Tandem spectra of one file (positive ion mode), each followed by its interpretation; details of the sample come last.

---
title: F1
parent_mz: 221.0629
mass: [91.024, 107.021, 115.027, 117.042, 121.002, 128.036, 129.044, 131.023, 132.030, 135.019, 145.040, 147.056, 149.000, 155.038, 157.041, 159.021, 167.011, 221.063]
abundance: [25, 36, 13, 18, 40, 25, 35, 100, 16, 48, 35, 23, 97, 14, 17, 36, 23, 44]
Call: Reads as calcium adduct ion (CaC6H17N2O2S+). Estimated probability 0.55. tR 1.9 min.

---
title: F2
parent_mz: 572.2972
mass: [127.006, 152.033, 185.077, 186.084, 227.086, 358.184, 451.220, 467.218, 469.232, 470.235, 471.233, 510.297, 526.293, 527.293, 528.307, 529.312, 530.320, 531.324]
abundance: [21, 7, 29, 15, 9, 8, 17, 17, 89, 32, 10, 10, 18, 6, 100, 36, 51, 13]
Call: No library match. No formula scored well. Mass differences fit CO2 to 528.307, CH2O2 to 526.293. tR 2.7 min.

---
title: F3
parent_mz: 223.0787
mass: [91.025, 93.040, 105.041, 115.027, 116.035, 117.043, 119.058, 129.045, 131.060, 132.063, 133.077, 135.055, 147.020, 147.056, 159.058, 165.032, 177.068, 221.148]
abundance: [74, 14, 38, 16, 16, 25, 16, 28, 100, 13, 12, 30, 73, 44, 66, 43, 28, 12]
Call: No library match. No formula scored well. tR 2.5 min.

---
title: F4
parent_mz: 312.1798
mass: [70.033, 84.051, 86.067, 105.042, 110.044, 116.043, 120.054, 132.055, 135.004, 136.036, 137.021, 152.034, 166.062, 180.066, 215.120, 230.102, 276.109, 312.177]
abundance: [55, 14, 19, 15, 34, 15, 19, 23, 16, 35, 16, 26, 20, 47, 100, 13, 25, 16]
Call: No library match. No formula scored well. By mass alone: 132.055 C7H6N3+. tR 0.8 min.

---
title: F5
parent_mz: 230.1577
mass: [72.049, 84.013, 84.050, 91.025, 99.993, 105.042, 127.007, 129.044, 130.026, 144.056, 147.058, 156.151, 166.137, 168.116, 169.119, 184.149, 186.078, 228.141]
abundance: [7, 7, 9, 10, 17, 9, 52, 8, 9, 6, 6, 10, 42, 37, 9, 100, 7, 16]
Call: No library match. No formula scored well. tR 2.8 min.

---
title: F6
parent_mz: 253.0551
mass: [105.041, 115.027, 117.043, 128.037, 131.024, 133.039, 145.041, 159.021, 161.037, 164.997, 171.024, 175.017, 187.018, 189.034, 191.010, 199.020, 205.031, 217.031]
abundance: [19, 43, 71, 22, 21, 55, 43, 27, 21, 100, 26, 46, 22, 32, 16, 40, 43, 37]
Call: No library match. No formula scored well. tR 1.2 min.

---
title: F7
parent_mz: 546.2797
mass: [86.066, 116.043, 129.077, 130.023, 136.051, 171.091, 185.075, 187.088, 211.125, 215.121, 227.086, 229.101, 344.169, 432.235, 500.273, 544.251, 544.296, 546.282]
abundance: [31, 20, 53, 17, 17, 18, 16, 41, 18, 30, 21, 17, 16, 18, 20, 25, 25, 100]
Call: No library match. No formula scored well. Mass differences fit CH2O2 to 500.273. tR 2.6 min.

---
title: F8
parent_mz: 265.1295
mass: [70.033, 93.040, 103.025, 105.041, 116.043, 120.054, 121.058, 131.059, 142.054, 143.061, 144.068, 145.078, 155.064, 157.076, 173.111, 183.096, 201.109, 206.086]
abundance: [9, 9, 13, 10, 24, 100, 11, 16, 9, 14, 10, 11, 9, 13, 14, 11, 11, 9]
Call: Tentative composition C12H17N4O3+. This scan alone may not settle the call. tR 2.1 min.

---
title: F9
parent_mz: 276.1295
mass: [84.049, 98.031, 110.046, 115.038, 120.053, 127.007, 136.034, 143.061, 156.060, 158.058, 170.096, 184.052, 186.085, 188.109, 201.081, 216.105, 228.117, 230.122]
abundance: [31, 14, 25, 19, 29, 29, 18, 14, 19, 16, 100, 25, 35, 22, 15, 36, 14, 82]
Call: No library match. No formula scored well. By mass alone: 143.061 C9H7N2+. tR 2.5 min.

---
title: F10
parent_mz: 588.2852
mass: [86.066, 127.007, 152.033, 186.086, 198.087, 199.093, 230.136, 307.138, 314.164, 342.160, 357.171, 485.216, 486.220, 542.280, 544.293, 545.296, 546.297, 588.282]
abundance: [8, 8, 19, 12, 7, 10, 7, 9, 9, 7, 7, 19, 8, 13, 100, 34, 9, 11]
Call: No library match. No formula scored well. Mass differences fit CO2 to 544.293, CH2O2 to 542.280. tR 2.9 min.

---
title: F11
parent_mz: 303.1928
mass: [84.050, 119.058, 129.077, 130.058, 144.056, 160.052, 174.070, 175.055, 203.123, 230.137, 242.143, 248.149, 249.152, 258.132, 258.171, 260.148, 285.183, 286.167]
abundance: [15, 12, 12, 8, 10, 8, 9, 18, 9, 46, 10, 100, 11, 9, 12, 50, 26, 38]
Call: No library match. No formula scored well. Mass differences fit NH3 to 286.167, CH3NO to 258.171. By mass alone: 144.056 C8H6N3+. tR 1.5 min.

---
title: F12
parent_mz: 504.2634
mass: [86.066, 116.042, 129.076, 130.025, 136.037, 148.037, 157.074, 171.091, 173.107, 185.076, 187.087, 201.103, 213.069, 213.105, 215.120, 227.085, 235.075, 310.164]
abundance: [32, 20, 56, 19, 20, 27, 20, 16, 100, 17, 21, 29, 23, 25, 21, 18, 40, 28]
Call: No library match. No formula scored well. By mass alone: 173.107 C11H13N2+, 171.091 C11H11N2+. tR 2.3 min.

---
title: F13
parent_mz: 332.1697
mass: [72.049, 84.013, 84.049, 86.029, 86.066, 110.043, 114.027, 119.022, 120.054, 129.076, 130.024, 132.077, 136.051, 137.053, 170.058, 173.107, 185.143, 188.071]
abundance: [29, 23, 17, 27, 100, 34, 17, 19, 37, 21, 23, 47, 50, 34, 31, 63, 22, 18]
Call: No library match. No formula scored well. By mass alone: 173.107 C11H13N2+. tR 2.5 min.

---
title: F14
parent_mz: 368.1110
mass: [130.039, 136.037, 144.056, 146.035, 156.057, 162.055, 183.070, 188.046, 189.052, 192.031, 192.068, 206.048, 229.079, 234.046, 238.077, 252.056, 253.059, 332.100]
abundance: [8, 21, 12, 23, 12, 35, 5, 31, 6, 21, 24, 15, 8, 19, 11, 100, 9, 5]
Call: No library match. No formula scored well. Mass differences fit C6H12O6 to 188.046. By mass alone: 130.039 C7H4N3+. tR 0.8 min.

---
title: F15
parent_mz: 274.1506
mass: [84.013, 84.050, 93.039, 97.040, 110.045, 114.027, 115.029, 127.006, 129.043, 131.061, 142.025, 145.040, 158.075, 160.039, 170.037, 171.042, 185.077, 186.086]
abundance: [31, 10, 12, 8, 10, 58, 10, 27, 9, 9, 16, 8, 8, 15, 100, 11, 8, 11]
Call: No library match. No formula scored well. By mass alone: 97.040 C4H5N2O+. tR 2.7 min.

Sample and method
Source: Bondarzewia occidentalis
Instrument: impact HD
Extract: methanol
Material: mushroom fruiting body tissue
Setting: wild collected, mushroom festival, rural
Data set: Mount Pisgah Mushrooms 2019 Samples
Keywords: Mushrooms, Mount Pisgah
Accession: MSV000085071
